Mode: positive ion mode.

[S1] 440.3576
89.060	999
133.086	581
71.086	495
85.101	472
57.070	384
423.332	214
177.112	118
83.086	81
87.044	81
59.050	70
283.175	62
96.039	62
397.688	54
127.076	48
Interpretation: Tentatively CCCCCCCCCCOCCOCCOCCOCCOCCOCCO or a related isomer (C22H46O7, [M+NH4]+). RT = 6.0 min.
Fragment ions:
- 423.332 = C22H47O7+ (NH3 lost)
- 283.175 = C12H27O7+
- 177.112 = C8H17O4+
- 133.086 = C6H13O3+
- 127.076 = C7H11O2+
- 89.060 = C4H9O2+
- 87.044 = C4H7O2+
- 85.101 = C6H13+
- 83.086 = C6H11+
- 71.086 = C5H11+
- 59.050 = C3H7O+
- 57.070 = C4H9+
Structure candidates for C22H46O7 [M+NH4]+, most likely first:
- CCCCCCCCCCOCCOCCOCCOCCOCCOCCO, p=63%
- CC(C)CCCCCCCOCCOCCOCCOCCOCCOCCO, p=6%
- not listed, p=31%

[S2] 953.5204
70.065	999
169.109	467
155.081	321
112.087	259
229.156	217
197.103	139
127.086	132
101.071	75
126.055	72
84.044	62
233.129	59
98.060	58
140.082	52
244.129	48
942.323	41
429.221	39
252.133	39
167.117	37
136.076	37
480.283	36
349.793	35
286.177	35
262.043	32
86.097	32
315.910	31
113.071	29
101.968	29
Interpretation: Ion formula probably C45H69N12O11+. RT = 2.8 min.
Fragment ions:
- 244.129 = C10H18N3O4+
- 233.129 = C13H17N2O2+
- 197.103 = C8H13N4O2+
- 169.109 = C7H13N4O+
- 155.081 = C7H11N2O2+
- 140.082 = C6H10N3O+
- 127.086 = C6H11N2O+
- 126.055 = C6H8NO2+
- 112.087 = C5H10N3+
- 101.071 = C4H9N2O+
- 98.060 = C5H8NO+
- 84.044 = C4H6NO+
- 70.065 = C4H8N+

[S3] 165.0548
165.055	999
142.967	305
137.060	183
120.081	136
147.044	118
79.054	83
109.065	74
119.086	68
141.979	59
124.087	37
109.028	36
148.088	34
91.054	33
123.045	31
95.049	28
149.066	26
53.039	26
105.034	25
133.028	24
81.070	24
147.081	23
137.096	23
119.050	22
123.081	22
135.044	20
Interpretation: Mass differences fit H2O to 147.044, CO to 137.060, C2H2O3 to 91.054, C3H2O3 to 79.054. By mass alone: 123.045 C7H7O2+, 109.065 C7H9O+, 109.028 C6H5O2+, 95.049 C6H7O+, 91.054 C7H7+, 79.054 C6H7+, 53.039 C4H5+. No confident formula. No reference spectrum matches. RT = 2.6 min

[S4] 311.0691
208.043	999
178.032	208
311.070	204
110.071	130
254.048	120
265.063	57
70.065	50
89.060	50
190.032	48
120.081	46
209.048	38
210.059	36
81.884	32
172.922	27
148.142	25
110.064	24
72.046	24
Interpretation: Candidate ion formulas, none certain: C13H15N2O5S+, score 0.72. The first would be C13H14N2O5S as [M+H]+. Under C13H15N2O5S+: fragment formulas: 254.048 C11H12NO4S+, 208.043 C10H10NO2S+, 190.032 C10H8NOS+, 178.032 C9H8NOS+, 120.081 C8H10N+, 89.060 C4H9O2+, 70.065 C4H8N+. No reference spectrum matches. RT = 3.1 min

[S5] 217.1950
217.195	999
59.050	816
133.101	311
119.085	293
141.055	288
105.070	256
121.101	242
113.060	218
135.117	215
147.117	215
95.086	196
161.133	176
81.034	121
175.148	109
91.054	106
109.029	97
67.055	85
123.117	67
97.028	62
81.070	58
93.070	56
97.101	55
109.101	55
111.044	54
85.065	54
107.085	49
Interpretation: Composition C16H25+; not identified further. RT = 4.5 min.
Fragment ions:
- 217.195 = precursor
- 175.148 = C13H19+ (C3H6 lost)
- 161.133 = C12H17+ (C4H8 lost)
- 147.117 = C11H15+ (C5H10 lost)
- 135.117 = C10H15+ (C6H10 lost)
- 133.101 = C10H13+ (C6H12 lost)
- 123.117 = C9H15+ (C7H10 lost)
- 121.101 = C9H13+ (C7H12 lost)
- 119.085 = C9H11+ (C7H14 lost)
- 109.101 = C8H13+
- 107.085 = C8H11+
- 105.070 = C8H9+
- 97.101 = C7H13+
- 95.086 = C7H11+
- 93.070 = C7H9+
- 91.054 = C7H7+
- 81.070 = C6H9+
- 67.055 = C5H7+

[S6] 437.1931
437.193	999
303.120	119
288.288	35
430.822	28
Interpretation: Ion formula probably C24H30NaO6+. RT = 5.8 min.
Fragment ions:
- 437.193 = precursor
- 303.120 = C15H20NaO5+
Structure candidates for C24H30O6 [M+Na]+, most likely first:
- Dimethyldibenzylidene sorbitol, Cc1ccc(C2OC3COC(c4ccc(C)c(C)c4)OC3C(C(O)CO)O2)cc1C, p=14%
- Eplerenone, COC(=O)C1CC2=CC(=O)CCC2(C)C23OC2CC2(C)C(CCC24CCC(=O)O4)C13, p=5%
- CCc1ccc(C2OC3COC(c4ccc(CC)cc4)OC3C(C(O)CO)O2)cc1, p=4%
- Cc1ccc(C2OC3COC(c4ccc(C)cc4C)OC3C(C(O)CO)O2)c(C)c1, p=3%
- not listed, p=74%

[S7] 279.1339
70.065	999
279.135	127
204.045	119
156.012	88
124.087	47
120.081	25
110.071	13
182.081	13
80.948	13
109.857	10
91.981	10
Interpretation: [M+H]+ of C14H18N2O4; probably prolyltyrosine, O=C(O)C(Cc1ccc(O)cc1)NC(=O)C1CCCN1 or a near isomer. Likely class: Carboxylic acids and derivatives. RT = 3.0 min.
Fragment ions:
- 279.135 = precursor
- 70.065 = C4H8N+
Structure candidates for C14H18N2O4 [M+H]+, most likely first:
- prolyltyrosine, O=C(O)C(Cc1ccc(O)cc1)NC(=O)C1CCCN1, p=72%
- not listed, p=28%

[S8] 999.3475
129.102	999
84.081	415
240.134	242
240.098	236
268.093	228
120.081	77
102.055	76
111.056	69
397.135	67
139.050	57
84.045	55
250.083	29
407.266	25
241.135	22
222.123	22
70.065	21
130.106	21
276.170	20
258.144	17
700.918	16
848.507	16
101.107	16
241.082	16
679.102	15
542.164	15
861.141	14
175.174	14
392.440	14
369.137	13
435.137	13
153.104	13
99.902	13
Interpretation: By mass alone: 139.050 C6H7N2O2+, 129.102 C6H13N2O+, 120.081 C8H10N+, 111.056 C5H7N2O+, 102.055 C4H8NO2+, 84.081 C5H10N+, 84.045 C4H6NO+. No confident formula. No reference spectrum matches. RT = 2.9 min

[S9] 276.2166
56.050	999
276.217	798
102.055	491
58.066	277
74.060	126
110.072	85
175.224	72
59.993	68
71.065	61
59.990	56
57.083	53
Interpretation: Ion C14H30NO4+, likely [M+H]+ of C14H29NO4; structure open. Likely class: Carboxylic acids and derivatives. RT = 3.4 min.
Fragment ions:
- 276.217 = precursor
- 102.055 = C4H8NO2+
- 74.060 = C3H8NO+
- 58.066 = C3H8N+
- 56.050 = C3H6N+

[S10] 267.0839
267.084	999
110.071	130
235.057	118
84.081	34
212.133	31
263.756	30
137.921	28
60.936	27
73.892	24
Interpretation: Mass differences fit CH4O to 235.057. By mass alone: 110.071 C5H8N3+, 84.081 C5H10N+. Candidate ion formulas, none certain: C9H11N6O4+, score 0.47. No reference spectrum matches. RT = 2.9 min

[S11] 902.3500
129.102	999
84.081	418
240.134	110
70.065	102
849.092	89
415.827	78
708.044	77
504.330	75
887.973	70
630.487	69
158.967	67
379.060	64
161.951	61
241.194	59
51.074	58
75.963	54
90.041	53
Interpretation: By mass alone: 129.102 C6H13N2O+, 84.081 C5H10N+, 70.065 C4H8N+. No confident formula. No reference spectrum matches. RT = 3.2 min

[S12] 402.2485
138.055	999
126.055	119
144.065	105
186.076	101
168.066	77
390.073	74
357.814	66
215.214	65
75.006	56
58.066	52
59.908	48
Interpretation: Ion C20H36NO7+, likely [M+H]+ of C20H35NO7; structure open. RT = 4.3 min.
Fragment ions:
- 186.076 = C8H12NO4+
- 168.066 = C8H10NO3+
- 144.065 = C6H10NO3+
- 138.055 = C7H8NO2+
- 126.055 = C6H8NO2+

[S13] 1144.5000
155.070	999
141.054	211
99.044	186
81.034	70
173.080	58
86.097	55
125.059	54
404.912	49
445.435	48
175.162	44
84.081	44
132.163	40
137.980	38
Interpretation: By mass alone: 155.070 C8H11O3+, 141.054 C7H9O3+, 99.044 C5H7O2+, 86.097 C5H12N+, 81.034 C5H5O+. No confident formula. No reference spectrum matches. RT = 5.5 min

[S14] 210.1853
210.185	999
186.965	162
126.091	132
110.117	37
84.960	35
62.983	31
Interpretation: Ion formula probably C13H24NO+. RT = 4.5 min

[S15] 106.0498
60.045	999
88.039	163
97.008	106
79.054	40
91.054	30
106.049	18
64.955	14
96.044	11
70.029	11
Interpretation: [M+H]+ of C3H7NO3; best candidate, uncertain: SERINE, NC(CO)C(=O)O. Likely class: Carboxylic acids and derivatives. RT = 3.7 min.
Fragment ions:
- 106.049 = precursor
- 88.039 = C3H6NO2+ (H2O lost)
- 60.045 = C2H6NO+ (CH2O2 lost)
Structure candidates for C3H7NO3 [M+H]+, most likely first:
- SERINE, NC(CO)C(=O)O, p=70%
- not listed, p=30%

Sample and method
Sample origin: Homo sapiens
Instrument: Q Exactive
Study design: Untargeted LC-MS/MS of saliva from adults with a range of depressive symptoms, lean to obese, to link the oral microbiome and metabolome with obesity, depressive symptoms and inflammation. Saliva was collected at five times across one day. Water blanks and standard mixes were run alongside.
Time: 16:00 h
Material: saliva
Extract: 80% methanol
Title: SEED - Saliva Dataset
Keywords: saliva, human, SEED
